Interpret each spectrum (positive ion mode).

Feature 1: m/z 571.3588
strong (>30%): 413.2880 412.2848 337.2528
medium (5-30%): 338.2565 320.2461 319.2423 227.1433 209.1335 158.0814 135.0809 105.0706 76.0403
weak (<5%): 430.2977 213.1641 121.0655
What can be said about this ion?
Best ion formula, uncertain: C29H51N2O9+. It comes off at 8.0 min.

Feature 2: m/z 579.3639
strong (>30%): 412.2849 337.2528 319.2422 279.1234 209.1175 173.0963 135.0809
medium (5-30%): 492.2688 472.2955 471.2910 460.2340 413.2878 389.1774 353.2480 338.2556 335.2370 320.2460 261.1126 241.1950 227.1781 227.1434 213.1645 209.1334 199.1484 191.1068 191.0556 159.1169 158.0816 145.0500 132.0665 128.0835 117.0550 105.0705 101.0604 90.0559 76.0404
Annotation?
Likely CC(CCC(=O)NCC(=O)O)C1CCC2C3C(O)CC4CC(O)CCC4(C)C3CC(N3CC(O)CC3C(=O)O)C12C or a close isomer (C31H50N2O8, [M+H]+). It comes off at 8.0 min.
Peak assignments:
  76.0404 = C2H6NO2+
  90.0559 = C3H8NO2+
  101.0604 = C5H9O2+
  105.0705 = C8H9+
  117.0550 = C5H9O3+
  132.0665 = C5H10NO3+
  135.0809 = C9H11O+
  145.0500 = C6H9O4+
  158.0816 = C7H12NO3+
  159.1169 = C12H15+
  173.0963 = C12H13O+
  191.0556 = C7H11O6+
  191.1068 = C12H15O2+
  199.1484 = C15H19+
  209.1175 = C12H17O3+
  209.1334 = C16H17+
  213.1645 = C16H21+
  227.1434 = C16H19O+
  241.1950 = C18H25+
  261.1126 = C15H17O4+
  279.1234 = C15H19O5+
  337.2528 = C24H33O+
  353.2480 = C24H33O2+
  412.2849 = C26H38NO3+
Candidates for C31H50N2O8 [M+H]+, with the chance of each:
  0.13 CC(CCC(=O)NCC(=O)O)C1CCC2C3C(O)CC4CC(O)CCC4(C)C3CC(N3CC(O)CC3C(=O)O)C12C
  0.87 something else

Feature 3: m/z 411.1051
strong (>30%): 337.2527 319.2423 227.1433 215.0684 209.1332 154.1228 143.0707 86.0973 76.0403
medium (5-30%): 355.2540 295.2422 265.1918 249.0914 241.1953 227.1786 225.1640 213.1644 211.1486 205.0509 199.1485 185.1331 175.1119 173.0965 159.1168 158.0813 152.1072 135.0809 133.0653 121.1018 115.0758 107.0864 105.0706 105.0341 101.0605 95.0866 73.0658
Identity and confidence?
Small ions: 159.1168 C12H15+, 135.0809 C9H11O+, 121.1018 C9H13+, 115.0758 C6H11O2+, 107.0864 C8H11+, 105.0706 C8H9+, 101.0605 C5H9O2+, 95.0866 C7H11+, 86.0973 C5H12N+. Possible markers: 86.0973 (leucine or isoleucine immonium). It comes off at 8.0 min.

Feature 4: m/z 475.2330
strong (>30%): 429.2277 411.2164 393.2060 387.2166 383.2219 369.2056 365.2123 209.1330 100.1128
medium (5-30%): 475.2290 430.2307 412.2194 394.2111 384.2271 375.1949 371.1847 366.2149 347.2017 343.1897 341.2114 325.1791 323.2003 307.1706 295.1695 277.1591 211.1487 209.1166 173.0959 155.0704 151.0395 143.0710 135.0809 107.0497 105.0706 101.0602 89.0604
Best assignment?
Likely formula C26H34O8 ([M+H]+, ion C26H35O8+). It comes off at 8.0 min.
Peak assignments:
  89.0604 = C4H9O2+
  101.0602 = C5H9O2+
  105.0706 = C8H9+
  107.0497 = C7H7O+
  135.0809 = C9H11O+
  151.0395 = C8H7O3+
  155.0704 = C8H11O3+
  173.0959 = C12H13O+
  209.1330 = C16H17+
  211.1487 = C16H19+
  277.1591 = C20H21O+
  295.1695 = C20H23O2+
  307.1706 = C21H23O2+
  323.2003 = C22H27O2+
  341.2114 = C22H29O3+
  347.2017 = C24H27O2+
  365.2123 = C24H29O3+
  383.2219 = C24H31O4+
  387.2166 = C23H31O5+
  393.2060 = C25H29O4+
  411.2164 = C25H31O5+
  429.2277 = C25H33O6+
  475.2290 = C26H35O8+ (precursor)

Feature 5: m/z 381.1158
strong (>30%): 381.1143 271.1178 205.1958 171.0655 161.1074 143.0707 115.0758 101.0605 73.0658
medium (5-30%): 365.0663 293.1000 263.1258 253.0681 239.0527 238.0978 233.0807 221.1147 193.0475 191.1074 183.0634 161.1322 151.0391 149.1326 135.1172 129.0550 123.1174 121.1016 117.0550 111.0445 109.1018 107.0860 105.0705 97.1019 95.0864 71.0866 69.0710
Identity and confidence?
Candidate ion formulas, none certain: C16H22NaO9+ (score 0.12, explains 85%). Small ions: 161.1074 C10H13N2+, 149.1326 C11H17+, 135.1172 C10H15+, 129.0550 C6H9O3+, 123.1174 C9H15+, 121.1016 C9H13+, 117.0550 C5H9O3+, 115.0758 C6H11O2+, 111.0445 C6H7O2+, 109.1018 C8H13+, 107.0860 C8H11+, 105.0705 C8H9+, 101.0605 C5H9O2+, 97.1019 C7H13+, 95.0864 C7H11+. It comes off at 8.0 min.

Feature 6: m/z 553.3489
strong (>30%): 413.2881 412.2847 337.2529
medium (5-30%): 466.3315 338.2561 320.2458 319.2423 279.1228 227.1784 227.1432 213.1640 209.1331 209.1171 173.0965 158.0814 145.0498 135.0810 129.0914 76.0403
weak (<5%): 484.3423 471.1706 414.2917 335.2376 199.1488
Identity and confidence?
Best ion formula, uncertain: C29H49N2O8+. It comes off at 8.0 min.
Peak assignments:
  76.0403 = C2H6NO2+
  129.0914 = C7H13O2+
  135.0810 = C9H11O+
  145.0498 = C6H9O4+
  158.0814 = C7H12NO3+
  173.0965 = C12H13O+
  199.1488 = C15H19+
  209.1171 = C12H17O3+
  209.1331 = C16H17+
  213.1640 = C16H21+
  227.1432 = C16H19O+
  279.1228 = C15H19O5+
  412.2847 = C26H38NO3+

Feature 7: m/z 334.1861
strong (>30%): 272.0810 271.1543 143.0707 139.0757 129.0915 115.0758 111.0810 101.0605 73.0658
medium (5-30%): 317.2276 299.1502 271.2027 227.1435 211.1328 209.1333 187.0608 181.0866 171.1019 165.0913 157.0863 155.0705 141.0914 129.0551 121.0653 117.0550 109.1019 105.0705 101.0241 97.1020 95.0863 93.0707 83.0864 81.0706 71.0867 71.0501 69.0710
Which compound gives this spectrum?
Best ion formula, uncertain: C15H28NO7+. It comes off at 8.1 min.
Peak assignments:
  69.0710 = C5H9+
  71.0501 = C4H7O+
  71.0867 = C5H11+
  73.0658 = C4H9O+
  81.0706 = C6H9+
  83.0864 = C6H11+
  93.0707 = C7H9+
  95.0863 = C7H11+
  97.1020 = C7H13+
  101.0241 = C4H5O3+
  101.0605 = C5H9O2+
  105.0705 = C8H9+
  109.1019 = C8H13+
  111.0810 = C7H11O+
  115.0758 = C6H11O2+
  117.0550 = C5H9O3+
  121.0653 = C8H9O+
  129.0551 = C6H9O3+
  129.0915 = C7H13O2+
  139.0757 = C8H11O2+
  141.0914 = C8H13O2+
  155.0705 = C8H11O3+
  157.0863 = C8H13O3+
  165.0913 = C10H13O2+
  171.1019 = C9H15O3+
  181.0866 = C10H13O3+
  187.0608 = C8H11O5+
  211.1328 = C12H19O3+
  271.1543 = C14H23O5+
  299.1502 = C15H23O6+

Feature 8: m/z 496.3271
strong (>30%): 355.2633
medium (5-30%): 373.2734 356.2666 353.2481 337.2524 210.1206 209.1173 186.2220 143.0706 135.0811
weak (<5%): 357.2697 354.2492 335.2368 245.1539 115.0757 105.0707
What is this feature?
[M+NH4]+ of C27H42O7; a weak lead is CC(=O)C(=O)OC1CCC2(C)C(C1)CC(O)C1C2CC(O)C2(C)C(C(C)CCC(=O)O)CCC12 or something close to it. Class: Steroids and steroid derivatives. It comes off at 8.1 min.
Peak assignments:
  105.0707 = C8H9+
  115.0757 = C6H11O2+
  135.0811 = C9H11O+
  186.2220 = C12H28N+
  209.1173 = C12H17O3+
  245.1539 = C16H21O2+
  335.2368 = C24H31O+
  337.2524 = C24H33O+
  353.2481 = C24H33O2+
  354.2492 = C16H36NO7+
  355.2633 = C24H35O2+
  373.2734 = C24H37O3+
Candidates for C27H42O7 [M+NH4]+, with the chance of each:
  0.23 CC(=O)C(=O)OC1CCC2(C)C(C1)CC(O)C1C2CC(O)C2(C)C(C(C)CCC(=O)O)CCC12
  0.03 COC(=O)CCC(C)C1CCC2C3C(OC=O)CC4CC(O)CCC4(C)C3CC(OC=O)C12C
  0.74 something else

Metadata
Species: Fusarium fujikuroi
Instrument: Q Exactive
Medium: high-nitrogen ICI medium (60 mM NH4NO3)
Treatment: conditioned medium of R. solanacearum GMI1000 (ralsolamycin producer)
Material: culture extract
Data set: Fusarium
